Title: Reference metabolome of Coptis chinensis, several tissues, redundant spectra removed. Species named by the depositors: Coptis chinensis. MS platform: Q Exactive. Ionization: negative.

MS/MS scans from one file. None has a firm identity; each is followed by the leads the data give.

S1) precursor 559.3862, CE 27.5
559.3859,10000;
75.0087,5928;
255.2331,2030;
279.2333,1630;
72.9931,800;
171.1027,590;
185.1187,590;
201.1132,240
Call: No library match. Formula candidates: C30H55O9-, score 0.63; C31H51N4O5-, score 0.28. If C30H55O9-: assigned ions: 279.2333 C18H31O2-, 255.2331 C16H31O2-, 201.1132 C10H17O4-, 185.1187 C10H17O3-, 171.1027 C9H15O3-, 75.0087 C2H3O3-, 72.9931 C2HO3-.

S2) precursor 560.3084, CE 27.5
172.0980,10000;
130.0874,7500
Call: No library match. Formula candidates: C27H46NO11-, score 0.85. If C27H46NO11-: assigned ions: 172.0980 C8H14NO3-, 130.0874 C6H12NO2-.

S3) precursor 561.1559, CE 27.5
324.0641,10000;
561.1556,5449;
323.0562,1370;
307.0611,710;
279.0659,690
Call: Tentatively Vialinin A, O=C(Cc1ccccc1)Oc1c(OC(=O)Cc2ccccc2)c(-c2ccc(O)cc2)c(O)c(O)c1-c1ccc(O)cc1 or a related isomer (C34H26O8, [M-H]-). Likely class: Benzene and substituted derivatives. Estimated probability 0.52.
Chance of each structure for C34H26O8 [M-H]-: 37% Vialinin A, O=C(Cc1ccccc1)Oc1c(OC(=O)Cc2ccccc2)c(-c2ccc(O)cc2)c(O)c(O)c1-c1ccc(O)cc1; 9% Ganbajunin E, O=C(Cc1ccccc1)Oc1c(O)c(-c2ccc(O)cc2)c(OC(=O)Cc2ccccc2)c(O)c1-c1ccc(O)cc1; 7% O=C(Cc1ccccc1)Oc1c(O)c(-c2ccc(O)cc2)c(O)c(OC(=O)Cc2ccccc2)c1-c1ccc(O)cc1; 47% other
Annotated peaks: 561.1556 = C34H25O8- (precursor); 324.0641 = C18H12O6-•; 323.0562 = C18H11O6-; 307.0611 = C18H11O5-; 279.0659 = C17H11O4-

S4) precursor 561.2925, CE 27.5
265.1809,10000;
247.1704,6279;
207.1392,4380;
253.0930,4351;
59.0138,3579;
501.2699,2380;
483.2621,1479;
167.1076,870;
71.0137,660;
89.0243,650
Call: A weak lead: MGMG 16:3;O, C25H42O10, [M+CH3COO]-. Estimated probability 0.59.
Annotated peaks: 501.2699 = C25H41O10- loss of C2H4O2; 483.2621 = C25H39O9- loss of C2H6O3; 265.1809 = C16H25O3-; 253.0930 = C9H17O8-; 247.1704 = C16H23O2-; 207.1392 = C13H19O2-; 167.1076 = C10H15O2-; 89.0243 = C3H5O3-; 71.0137 = C3H3O2-; 59.0138 = C2H3O2-

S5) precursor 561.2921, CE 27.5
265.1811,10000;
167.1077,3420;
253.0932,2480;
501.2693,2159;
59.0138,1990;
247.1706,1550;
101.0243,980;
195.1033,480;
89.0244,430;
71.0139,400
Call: A weak lead: MGMG 16:3;O, C25H42O10, [M+CH3COO]-. Estimated probability 0.59.
Annotated peaks: 501.2693 = C25H41O10- loss of C2H4O2; 265.1811 = C16H25O3-; 253.0932 = C9H17O8-; 247.1706 = C16H23O2-; 195.1033 = C11H15O3-; 167.1077 = C10H15O2-; 101.0243 = C4H5O3-; 89.0244 = C3H5O3-; 71.0139 = C3H3O2-; 59.0138 = C2H3O2-

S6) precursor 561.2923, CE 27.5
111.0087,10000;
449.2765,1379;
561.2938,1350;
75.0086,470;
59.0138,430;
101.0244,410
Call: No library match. Formula candidates: C27H45O12-, score 0.89. If C27H45O12-: main product ions: 449.2765 C22H41O9-, 111.0087 C5H3O3-, 101.0244 C4H5O3-, 75.0086 C2H3O3-, 59.0138 C2H3O2-.

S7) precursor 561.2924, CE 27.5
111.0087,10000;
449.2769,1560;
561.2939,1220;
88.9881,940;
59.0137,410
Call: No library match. Formula candidates: C27H45O12-, score 0.86; C28H41N4O8-, score 0.14. If C27H45O12-: peaks explained: 449.2769 C22H41O9-, 111.0087 C5H3O3-, 88.9881 C2HO4-, 59.0137 C2H3O2-.

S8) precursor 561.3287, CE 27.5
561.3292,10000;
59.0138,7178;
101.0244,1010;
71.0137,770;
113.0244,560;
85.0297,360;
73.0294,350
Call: Tentative composition C28H49O11-. Estimated probability 0.65.
Annotated peaks: 561.3292 = C28H49O11- (precursor); 113.0244 = C5H5O3-; 101.0244 = C4H5O3-; 85.0297 = C4H5O2-; 73.0294 = C3H5O2-; 71.0137 = C3H3O2-; 59.0138 = C2H3O2-

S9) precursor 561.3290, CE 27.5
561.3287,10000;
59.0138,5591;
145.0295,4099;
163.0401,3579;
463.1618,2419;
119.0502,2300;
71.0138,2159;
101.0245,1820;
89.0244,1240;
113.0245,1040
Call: Tentative composition C28H49O11-. Estimated probability 0.65.
Annotated peaks: 561.3287 = C28H49O11- (precursor); 163.0401 = C9H7O3-; 145.0295 = C9H5O2-; 119.0502 = C8H7O-; 113.0245 = C5H5O3-; 101.0245 = C4H5O3-; 89.0244 = C3H5O3-; 71.0138 = C3H3O2-; 59.0138 = C2H3O2-

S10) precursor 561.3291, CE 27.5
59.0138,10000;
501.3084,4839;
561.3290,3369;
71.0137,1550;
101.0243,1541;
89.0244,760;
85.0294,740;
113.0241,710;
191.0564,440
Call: Tentative composition C28H49O11-. Estimated probability 0.65.
Annotated peaks: 561.3290 = C28H49O11- (precursor); 501.3084 = C26H45O9- loss of C2H4O2; 191.0564 = C7H11O6-; 113.0241 = C5H5O3-; 101.0243 = C4H5O3-; 89.0244 = C3H5O3-; 85.0294 = C4H5O2-; 71.0137 = C3H3O2-; 59.0138 = C2H3O2-

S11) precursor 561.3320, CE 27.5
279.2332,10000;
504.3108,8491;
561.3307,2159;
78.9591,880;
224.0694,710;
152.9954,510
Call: Tentative composition C27H50N2O8P-. Estimated probability 0.50.
Chance of each structure for C27H51N2O8P [M-H]-: 13% CCCCCC=CCC=CCCCCCCCC(=O)OCC(COP(=O)(O)OCCN(C)C)OC(=O)NC (in silico); 87% other
Annotated peaks: 561.3307 = C27H50N2O8P- (precursor); 504.3108 = C25H47NO7P- loss of C2H3NO; 279.2332 = C18H31O2-; 224.0694 = C7H15NO5P-; 152.9954 = C3H6O5P-; 78.9591 = O3P-

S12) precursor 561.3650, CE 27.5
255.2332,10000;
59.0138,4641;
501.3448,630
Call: Likely formula C27H50O8 ([M+CH3COO]-, ion C29H53O10-). Estimated probability 0.71.
Annotated peaks: 501.3448 = C27H49O8- loss of C2H4O2; 255.2332 = C16H31O2-; 59.0138 = C2H3O2-

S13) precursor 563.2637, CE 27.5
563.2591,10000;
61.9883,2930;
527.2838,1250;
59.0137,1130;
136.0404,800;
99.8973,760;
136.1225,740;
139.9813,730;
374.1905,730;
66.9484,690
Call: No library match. No confident formula. Fragments with one fitting formula: 59.0137 C2H3O2-.

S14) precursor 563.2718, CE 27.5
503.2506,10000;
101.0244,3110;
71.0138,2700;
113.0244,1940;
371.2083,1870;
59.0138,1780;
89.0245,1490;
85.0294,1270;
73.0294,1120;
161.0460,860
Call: Tentatively CC1=C(CCC(C)OC2OC(COC3OCC(O)C(O)C3O)C(O)C(O)C2O)C(C)(C)CC(=O)C1 or a related isomer (C24H40O11, [M+CH3COO]-). Estimated probability 0.55.
Chance of each structure for C24H40O11 [M+CH3COO]-: 11% CC1=C(CCC(C)OC2OC(COC3OCC(O)C(O)C3O)C(O)C(O)C2O)C(C)(C)CC(=O)C1; 89% other
Annotated peaks: 503.2506 = C24H39O11- loss of C2H4O2; 371.2083 = C19H31O7-; 161.0460 = C6H9O5-; 113.0244 = C5H5O3-; 101.0244 = C4H5O3-; 89.0245 = C3H5O3-; 85.0294 = C4H5O2-; 73.0294 = C3H5O2-; 71.0138 = C3H3O2-; 59.0138 = C2H3O2-

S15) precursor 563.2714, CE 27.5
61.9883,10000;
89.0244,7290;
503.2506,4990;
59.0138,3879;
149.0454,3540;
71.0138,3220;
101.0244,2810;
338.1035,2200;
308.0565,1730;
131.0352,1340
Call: The ion is C26H43O13-. Estimated probability 0.97.
Annotated peaks: 503.2506 = C24H39O11- loss of C2H4O2; 149.0454 = C5H9O5-; 131.0352 = C5H7O4-; 101.0244 = C4H5O3-; 89.0244 = C3H5O3-; 71.0138 = C3H3O2-; 59.0138 = C2H3O2-

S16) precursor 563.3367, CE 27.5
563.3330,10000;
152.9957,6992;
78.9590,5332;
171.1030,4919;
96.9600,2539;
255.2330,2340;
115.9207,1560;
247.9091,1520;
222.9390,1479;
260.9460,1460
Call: Likely the lipid PA 25:1;O (C28H53O9P, [M-H]-). Estimated probability 0.77.
Annotated peaks: 563.3330 = C28H52O9P- (precursor); 255.2330 = C16H31O2-; 171.1030 = C9H15O3-; 152.9957 = C3H6O5P-; 78.9590 = O3P-

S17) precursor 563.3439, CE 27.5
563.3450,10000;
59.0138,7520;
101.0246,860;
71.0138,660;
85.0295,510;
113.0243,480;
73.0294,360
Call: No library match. Formula candidates: C28H51O11-, score 0.89; C29H47N4O7-, score 0.08. If C28H51O11-: fragments: 113.0243 C5H5O3-, 101.0246 C4H5O3-, 85.0295 C4H5O2-, 73.0294 C3H5O2-, 71.0138 C3H3O2-, 59.0138 C2H3O2-.

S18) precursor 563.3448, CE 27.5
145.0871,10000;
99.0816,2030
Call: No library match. Formula candidates: C28H51O11-, score 0.65. If C28H51O11-: fragment formulas: 145.0871 C7H13O3-, 99.0816 C6H11O-.

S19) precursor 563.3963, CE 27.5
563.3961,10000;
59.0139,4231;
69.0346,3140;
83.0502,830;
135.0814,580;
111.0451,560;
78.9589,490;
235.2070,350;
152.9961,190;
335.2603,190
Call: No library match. Formula candidates: C33H55O7-, score 0.76. If right, neutral C33H56O7, [M-H]-. If C33H55O7-: assigned ions: 335.2603 C21H35O3-, 235.2070 C16H27O-, 135.0814 C9H11O-, 111.0451 C6H7O2-, 83.0502 C5H7O-, 69.0346 C4H5O-, 59.0139 C2H3O2-.

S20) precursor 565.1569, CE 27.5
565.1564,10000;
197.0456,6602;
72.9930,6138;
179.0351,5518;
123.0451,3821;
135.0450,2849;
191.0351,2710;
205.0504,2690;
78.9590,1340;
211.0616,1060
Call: Tentative composition C26H29O14-. Estimated probability 0.84.
Chance of each structure for C26H30O14 [M-H]-: 15% 10-O-Caffeoyl-6-epiferetoside, COC(=O)C1=COC(OC2OC(CO)C(O)C(O)C2O)C2C(COC(=O)C=Cc3ccc(O)c(O)c3)=CC(O)C12; 85% other
Annotated peaks: 565.1564 = C26H29O14- (precursor); 211.0616 = C10H11O5-; 205.0504 = C11H9O4-; 197.0456 = C9H9O5-; 191.0351 = C10H7O4-; 179.0351 = C9H7O4-; 135.0450 = C8H7O2-; 123.0451 = C7H7O2-; 72.9930 = C2HO3-

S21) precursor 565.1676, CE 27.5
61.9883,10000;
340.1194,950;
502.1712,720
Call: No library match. Formula candidates: C25H29N2O13-, score 0.79.

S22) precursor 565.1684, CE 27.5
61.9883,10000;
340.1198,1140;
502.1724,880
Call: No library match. Formula candidates: C25H29N2O13-, score 0.39.

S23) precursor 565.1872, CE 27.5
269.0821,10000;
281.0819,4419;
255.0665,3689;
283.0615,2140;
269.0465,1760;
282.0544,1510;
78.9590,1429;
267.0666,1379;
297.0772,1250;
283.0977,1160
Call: Tentative composition C34H29O8-. Estimated probability 0.81.
Annotated peaks: 297.0772 = C17H13O5-; 283.0977 = C17H15O4-; 283.0615 = C16H11O5-; 282.0544 = C16H10O5-•; 281.0819 = C17H13O4-; 269.0821 = C16H13O4-; 269.0465 = C15H9O5-; 267.0666 = C16H11O4-; 255.0665 = C15H11O4-

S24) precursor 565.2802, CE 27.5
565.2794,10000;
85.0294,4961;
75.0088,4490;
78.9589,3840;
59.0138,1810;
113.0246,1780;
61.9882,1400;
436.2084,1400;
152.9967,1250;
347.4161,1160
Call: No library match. Formula candidates: C27H42N4O7P-, score 0.24. Fragments with one fitting formula: 113.0246 C5H5O3-, 85.0294 C4H5O2-, 75.0088 C2H3O3-, 59.0138 C2H3O2-.

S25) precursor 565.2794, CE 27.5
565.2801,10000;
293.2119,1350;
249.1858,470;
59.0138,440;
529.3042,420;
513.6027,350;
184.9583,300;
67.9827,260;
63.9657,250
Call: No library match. Formula candidates: C26H46O11P-, score 0.43. Neutral losses: HCl to 529.3042. Fragments with one fitting formula: 59.0138 C2H3O2-.

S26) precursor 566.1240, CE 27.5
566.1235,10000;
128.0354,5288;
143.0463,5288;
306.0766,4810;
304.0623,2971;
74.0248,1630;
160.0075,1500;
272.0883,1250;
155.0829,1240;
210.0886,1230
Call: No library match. Formula candidates: C27H24N3O9S-, score 0.20. Fragments with one fitting formula: 155.0829 C7H11N2O2-, 143.0463 C5H7N2O3-, 128.0354 C5H6NO3-, 74.0248 C2H4NO2-.

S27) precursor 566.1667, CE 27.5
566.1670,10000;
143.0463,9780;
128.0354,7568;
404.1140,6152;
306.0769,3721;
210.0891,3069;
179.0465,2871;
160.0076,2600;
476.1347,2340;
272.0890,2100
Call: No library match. No confident formula. Neutral losses: C6H10O5 to 404.1140. Fragments with one fitting formula: 143.0463 C5H7N2O3-, 128.0354 C5H6NO3-.

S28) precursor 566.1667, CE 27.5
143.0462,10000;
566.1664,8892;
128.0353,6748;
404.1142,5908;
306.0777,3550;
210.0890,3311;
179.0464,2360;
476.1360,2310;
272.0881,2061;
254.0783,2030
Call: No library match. No confident formula. Neutral losses: C6H10O5 to 404.1142. Fragments with one fitting formula: 143.0462 C5H7N2O3-, 128.0353 C5H6NO3-.

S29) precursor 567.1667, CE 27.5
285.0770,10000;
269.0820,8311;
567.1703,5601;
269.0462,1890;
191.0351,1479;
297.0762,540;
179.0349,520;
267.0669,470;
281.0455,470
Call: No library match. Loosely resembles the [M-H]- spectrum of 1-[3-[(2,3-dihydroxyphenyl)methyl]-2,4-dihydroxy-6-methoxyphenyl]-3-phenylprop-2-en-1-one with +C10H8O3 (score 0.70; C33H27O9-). Formula candidates: C33H27O9-, score 0.79. If right, neutral C33H28O9, [M-H]-. If C33H27O9-: fragment formulas: 297.0762 C17H13O5-, 285.0770 C16H13O5-, 281.0455 C16H9O5-, 269.0820 C16H13O4-, 269.0462 C15H9O5-, 267.0669 C16H11O4-, 191.0351 C10H7O4-, 179.0349 C9H7O4-.

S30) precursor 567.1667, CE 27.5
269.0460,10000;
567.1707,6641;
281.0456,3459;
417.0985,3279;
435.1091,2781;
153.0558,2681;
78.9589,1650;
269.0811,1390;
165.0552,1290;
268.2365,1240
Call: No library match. Formula candidates: C23H36O12PS-, score 0.17. Fragments with one fitting formula: 153.0558 C8H9O3-.
